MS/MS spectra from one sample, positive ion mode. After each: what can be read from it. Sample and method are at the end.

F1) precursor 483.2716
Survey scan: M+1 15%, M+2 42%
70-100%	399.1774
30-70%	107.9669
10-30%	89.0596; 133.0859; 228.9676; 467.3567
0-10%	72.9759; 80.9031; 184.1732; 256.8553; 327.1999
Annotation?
No formula scored well. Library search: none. Elutes at 20.1 min. CE 23.

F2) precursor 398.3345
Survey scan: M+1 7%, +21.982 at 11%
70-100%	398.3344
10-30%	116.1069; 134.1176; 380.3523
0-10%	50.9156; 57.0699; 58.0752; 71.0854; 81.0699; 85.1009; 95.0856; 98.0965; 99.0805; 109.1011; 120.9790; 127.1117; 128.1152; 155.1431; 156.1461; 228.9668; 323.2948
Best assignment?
Composition C24H45O4+; not identified further. What was isolated is the M+1 isotope of that ion. Elutes at 20.1 min. CE 23.

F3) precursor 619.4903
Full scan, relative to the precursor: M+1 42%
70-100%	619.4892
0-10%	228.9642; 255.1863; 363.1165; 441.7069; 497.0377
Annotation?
Composition C36H68NaO6+; not identified further. This ion alone may not settle the call. Elutes at 20.1 min. CE 23.

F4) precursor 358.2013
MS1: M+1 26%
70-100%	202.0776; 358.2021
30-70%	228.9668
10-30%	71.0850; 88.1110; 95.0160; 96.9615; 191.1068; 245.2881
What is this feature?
Composition C21H28NO4+; not identified further. A better scan would help confirm this. Elutes at 20.1 min. CE 23.

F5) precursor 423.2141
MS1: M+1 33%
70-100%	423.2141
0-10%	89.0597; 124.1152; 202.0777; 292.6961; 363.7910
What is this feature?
Candidate ion formulas, none certain: C24H32NaO5+ 0.22. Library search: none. Elutes at 20.1 min. CE 23.

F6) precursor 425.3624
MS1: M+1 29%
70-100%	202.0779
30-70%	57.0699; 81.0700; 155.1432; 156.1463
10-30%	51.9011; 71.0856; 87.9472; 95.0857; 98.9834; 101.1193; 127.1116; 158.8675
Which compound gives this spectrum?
Composition C26H49O4+; not identified further. Possibly formed in the source. Elutes at 20.1 min. CE 23.

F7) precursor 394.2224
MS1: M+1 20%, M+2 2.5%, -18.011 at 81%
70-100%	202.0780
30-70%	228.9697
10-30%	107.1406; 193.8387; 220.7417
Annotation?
Ion formula probably C21H32NO6+. A better scan would help confirm this. (p = 0.70). Elutes at 20.1 min. CE 23.

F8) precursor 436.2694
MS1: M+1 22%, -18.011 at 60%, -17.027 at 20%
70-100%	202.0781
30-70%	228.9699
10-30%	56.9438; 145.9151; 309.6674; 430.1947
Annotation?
Ion formula probably C24H38NO6+. A better scan would help confirm this. Elutes at 20.1 min. CE 23.

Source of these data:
Organism: Homo sapiens
Acquired on: Thermo Orbitrap Exploris 240
Sample metadata: strain: HFF-hTERT fibroblasts; material: cultured fibroblast cells; time: 72 hours post infection; treatment: HCMV infection (TB40/E-GFP); sample source: Primary human fibroblast cells (HFF)
Project: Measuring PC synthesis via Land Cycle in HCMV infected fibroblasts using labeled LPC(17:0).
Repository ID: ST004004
